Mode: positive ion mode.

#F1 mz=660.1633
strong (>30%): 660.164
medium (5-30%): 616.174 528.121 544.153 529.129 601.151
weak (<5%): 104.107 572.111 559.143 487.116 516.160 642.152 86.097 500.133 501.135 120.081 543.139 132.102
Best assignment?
Losses from the precursor: CO2 to 616.174, C5H8O4 to 528.121. Fragments with one fitting formula: 132.102 C6H14NO2+, 120.081 C8H10N+, 104.107 C5H14NO+, 86.097 C5H12N+. Often a marker: 104.107 (choline); isomers are possible. Retention time: 7.7 min.

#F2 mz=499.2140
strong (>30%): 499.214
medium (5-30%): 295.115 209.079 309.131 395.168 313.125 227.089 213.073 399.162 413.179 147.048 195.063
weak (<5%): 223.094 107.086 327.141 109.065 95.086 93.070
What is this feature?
Fragments with one fitting formula: 109.065 C7H9O+, 107.086 C8H11+, 95.086 C7H11+, 93.070 C7H9+. Retention time: 8.3 min.

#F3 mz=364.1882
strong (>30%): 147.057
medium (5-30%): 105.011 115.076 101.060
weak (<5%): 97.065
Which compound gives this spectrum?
Fragments with one fitting formula: 115.076 C6H11O2+, 101.060 C5H9O2+. Formula candidates: C16H31NO6P+ (96% of fragment height). Retention time: 8.3 min.

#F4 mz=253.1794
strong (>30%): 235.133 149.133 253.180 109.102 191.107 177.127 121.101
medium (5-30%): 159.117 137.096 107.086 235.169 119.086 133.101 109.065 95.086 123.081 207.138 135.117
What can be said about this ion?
Composition C15H25O3+; not identified further. Retention time: 8.3 min.
Fragment ions: m/z 95.086 C7H11+ (C8H14O3 lost) | m/z 107.086 C8H11+ (C7H14O3 lost) | m/z 109.065 C7H9O+ (C8H16O2 lost) | m/z 109.102 C8H13+ (C7H12O3 lost) | m/z 119.086 C9H11+ (C6H14O3 lost) | m/z 121.101 C9H13+ (C6H12O3 lost) | m/z 123.081 C8H11O+ (C7H14O2 lost) | m/z 133.101 C10H13+ (C5H12O3 lost) | m/z 135.117 C10H15+ (C5H10O3 lost) | m/z 137.096 C9H13O+ (C6H12O2 lost) | m/z 149.133 C11H17+ (C4H8O3 lost) | m/z 159.117 C12H15+ (C3H10O3 lost) | m/z 177.127 C12H17O+ (C3H8O2 lost) | m/z 191.107 C12H15O2+ (C3H10O lost) | m/z 207.138 C13H19O2+ (C2H6O lost) | m/z 235.169 C15H23O2+ (H2O lost) | m/z 253.180 C15H25O3+ (precursor)

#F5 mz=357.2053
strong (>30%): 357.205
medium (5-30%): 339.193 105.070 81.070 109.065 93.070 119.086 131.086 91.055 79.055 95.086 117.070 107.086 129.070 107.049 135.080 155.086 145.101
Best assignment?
Composition C22H29O4+; not identified further. Retention time: 8.6 min.
Fragment ions: m/z 79.055 C6H7+ | m/z 81.070 C6H9+ | m/z 91.055 C7H7+ | m/z 93.070 C7H9+ | m/z 95.086 C7H11+ | m/z 105.070 C8H9+ | m/z 107.049 C7H7O+ | m/z 107.086 C8H11+ | m/z 109.065 C7H9O+ | m/z 117.070 C9H9+ | m/z 119.086 C9H11+ | m/z 129.070 C10H9+ | m/z 131.086 C10H11+ | m/z 135.080 C9H11O+ | m/z 145.101 C11H13+ | m/z 155.086 C12H11+ | m/z 357.205 C22H29O4+ (precursor)

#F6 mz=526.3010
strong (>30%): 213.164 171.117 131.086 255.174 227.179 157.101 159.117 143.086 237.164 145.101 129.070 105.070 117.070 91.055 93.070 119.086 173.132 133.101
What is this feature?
C27H44NO9+; most likely C27H40O9 as [M+NH4]+. No structure assigned. Retention time: 9.7 min.
Fragment ions: m/z 91.055 C7H7+ | m/z 93.070 C7H9+ | m/z 105.070 C8H9+ | m/z 117.070 C9H9+ | m/z 119.086 C9H11+ | m/z 129.070 C10H9+ | m/z 131.086 C10H11+ | m/z 133.101 C10H13+ | m/z 143.086 C11H11+ | m/z 145.101 C11H13+ | m/z 157.101 C12H13+ | m/z 159.117 C12H15+ | m/z 171.117 C13H15+ | m/z 173.132 C13H17+ | m/z 213.164 C16H21+ | m/z 227.179 C17H23+ | m/z 237.164 C18H21+ | m/z 255.174 C18H23O+

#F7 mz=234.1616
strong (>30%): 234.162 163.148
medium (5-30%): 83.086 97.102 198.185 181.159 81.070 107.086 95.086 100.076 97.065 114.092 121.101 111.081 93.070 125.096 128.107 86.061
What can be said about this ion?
Tentative composition C12H25ClNO+. Retention time: 9.8 min.
Fragment ions: m/z 81.070 C6H9+ (C6H16ClNO lost) | m/z 83.086 C6H11+ (C6H14ClNO lost) | m/z 86.061 C4H8NO+ (C8H17Cl lost) | m/z 93.070 C7H9+ (C5H16ClNO lost) | m/z 95.086 C7H11+ (C5H14ClNO lost) | m/z 97.065 C6H9O+ (C6H16ClN lost) | m/z 97.102 C7H13+ (C5H12ClNO lost) | m/z 100.076 C5H10NO+ (C7H15Cl lost) | m/z 107.086 C8H11+ (C4H14ClNO lost) | m/z 111.081 C7H11O+ (C5H14ClN lost) | m/z 114.092 C6H12NO+ (C6H13Cl lost) | m/z 121.101 C9H13+ (C3H12ClNO lost) | m/z 125.096 C8H13O+ (C4H12ClN lost) | m/z 128.107 C7H14NO+ (C5H11Cl lost) | m/z 198.185 C12H24NO+ (HCl lost) | m/z 234.162 C12H25ClNO+ (precursor)

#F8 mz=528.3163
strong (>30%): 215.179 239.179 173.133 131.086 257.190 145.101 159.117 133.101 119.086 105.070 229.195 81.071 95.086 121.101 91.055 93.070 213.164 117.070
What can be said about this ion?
Tentative composition C27H46NO9+. Retention time: 9.8 min.
Fragment ions: m/z 81.071 C6H9+ | m/z 91.055 C7H7+ | m/z 93.070 C7H9+ | m/z 95.086 C7H11+ | m/z 105.070 C8H9+ | m/z 117.070 C9H9+ | m/z 119.086 C9H11+ | m/z 121.101 C9H13+ | m/z 131.086 C10H11+ | m/z 133.101 C10H13+ | m/z 145.101 C11H13+ | m/z 159.117 C12H15+ | m/z 173.133 C13H17+ | m/z 213.164 C16H21+ | m/z 215.179 C16H23+ | m/z 229.195 C17H25+ | m/z 239.179 C18H23+ | m/z 257.190 C18H25O+

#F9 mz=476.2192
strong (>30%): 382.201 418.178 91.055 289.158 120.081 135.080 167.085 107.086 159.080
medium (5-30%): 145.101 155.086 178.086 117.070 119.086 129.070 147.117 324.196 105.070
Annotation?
Fragments with one fitting formula: 155.086 C12H11+, 147.117 C11H15+, 145.101 C11H13+, 135.080 C9H11O+, 129.070 C10H9+, 120.081 C8H10N+, 119.086 C9H11+, 117.070 C9H9+, 107.086 C8H11+, 105.070 C8H9+, 91.055 C7H7+. Often a marker: 120.081 (phenylalanine immonium), 91.055 (benzyl or tropylium); isomers are possible. Formula candidates: C25H35NO6P+ (100% of fragment height). Retention time: 10.5 min.

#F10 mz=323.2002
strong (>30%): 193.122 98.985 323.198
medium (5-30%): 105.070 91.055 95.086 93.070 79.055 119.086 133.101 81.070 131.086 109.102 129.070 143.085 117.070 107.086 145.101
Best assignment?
Tentative composition C22H27O2+. Retention time: 10.7 min.
Fragment ions: m/z 79.055 C6H7+ | m/z 81.070 C6H9+ | m/z 91.055 C7H7+ | m/z 93.070 C7H9+ | m/z 95.086 C7H11+ | m/z 105.070 C8H9+ | m/z 107.086 C8H11+ | m/z 109.102 C8H13+ | m/z 117.070 C9H9+ | m/z 119.086 C9H11+ | m/z 129.070 C10H9+ (C12H18O2 lost) | m/z 131.086 C10H11+ (C12H16O2 lost) | m/z 133.101 C10H13+ (C12H14O2 lost) | m/z 143.085 C11H11+ (C11H16O2 lost) | m/z 145.101 C11H13+ (C11H14O2 lost) | m/z 193.122 C12H17O2+ (C10H10 lost) | m/z 323.198 C22H27O2+ (precursor)

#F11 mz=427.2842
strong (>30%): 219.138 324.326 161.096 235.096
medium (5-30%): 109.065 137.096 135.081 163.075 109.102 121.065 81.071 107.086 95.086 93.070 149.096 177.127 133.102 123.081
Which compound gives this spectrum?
C27H39O4+; most likely C27H38O4 as [M+H]+. No structure assigned. Retention time: 10.8 min.
Fragment ions: m/z 81.071 C6H9+ | m/z 93.070 C7H9+ | m/z 95.086 C7H11+ | m/z 107.086 C8H11+ | m/z 109.065 C7H9O+ | m/z 109.102 C8H13+ | m/z 121.065 C8H9O+ | m/z 123.081 C8H11O+ | m/z 133.102 C10H13+ | m/z 135.081 C9H11O+ | m/z 137.096 C9H13O+ | m/z 149.096 C10H13O+ | m/z 161.096 C11H13O+ | m/z 163.075 C10H11O2+ | m/z 177.127 C12H17O+ | m/z 219.138 C14H19O2+ | m/z 235.096 C13H15O4+ (C14H24 lost)

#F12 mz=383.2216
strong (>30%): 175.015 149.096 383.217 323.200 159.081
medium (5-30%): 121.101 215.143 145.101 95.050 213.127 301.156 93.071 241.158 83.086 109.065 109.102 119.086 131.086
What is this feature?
Losses from the precursor: C2H4O2 to 323.200. Fragments with one fitting formula: 149.096 C10H13O+, 145.101 C11H13+, 131.086 C10H11+, 121.101 C9H13+, 119.086 C9H11+, 109.102 C8H13+, 109.065 C7H9O+, 95.050 C6H7O+, 93.071 C7H9+, 83.086 C6H11+. Retention time: 10.9 min.

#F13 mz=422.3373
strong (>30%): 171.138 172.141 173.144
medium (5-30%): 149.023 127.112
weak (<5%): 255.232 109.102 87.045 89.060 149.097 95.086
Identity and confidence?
Fragments with one fitting formula: 171.138 C10H19O2+, 127.112 C8H15O+. Retention time: 11.1 min.

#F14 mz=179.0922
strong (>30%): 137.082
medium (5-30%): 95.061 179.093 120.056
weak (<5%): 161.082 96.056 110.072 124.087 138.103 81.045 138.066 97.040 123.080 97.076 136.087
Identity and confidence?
C8H11N4O+; most likely C8H10N4O as [M+H]+. No structure assigned. Retention time: 11.2 min.
Fragment ions: m/z 95.061 C5H7N2+ (C3H4N2O lost) | m/z 120.056 C6H6N3+ (C2H5NO lost) | m/z 137.082 C6H9N4+ (C2H2O lost) | m/z 161.082 C8H9N4+ (H2O lost) | m/z 179.093 C8H11N4O+ (precursor)
Structure candidates for C8H10N4O [M+H]+, most likely first: N-[(Z)-1-pyrazin-2-ylethylideneamino]acetamide, CC(=O)NN=C(C)c1cnccn1, p=11% | other, p=89%

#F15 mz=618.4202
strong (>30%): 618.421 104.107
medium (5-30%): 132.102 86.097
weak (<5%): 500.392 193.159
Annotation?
Fragments with one fitting formula: 132.102 C6H14NO2+, 104.107 C5H14NO+, 86.097 C5H12N+. Often a marker: 104.107 (choline); isomers are possible. Formula candidates: C32H60NO10+ (92% of fragment height). Retention time: 11.3 min.

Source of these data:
Source given for the study: environmental samples
Instrument: Q Exactive
Study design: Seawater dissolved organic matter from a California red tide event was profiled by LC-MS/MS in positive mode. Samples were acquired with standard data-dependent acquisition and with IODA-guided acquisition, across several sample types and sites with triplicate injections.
Material: seawater dissolved organic matter
Method: DDA acquisition, positive mode
Project: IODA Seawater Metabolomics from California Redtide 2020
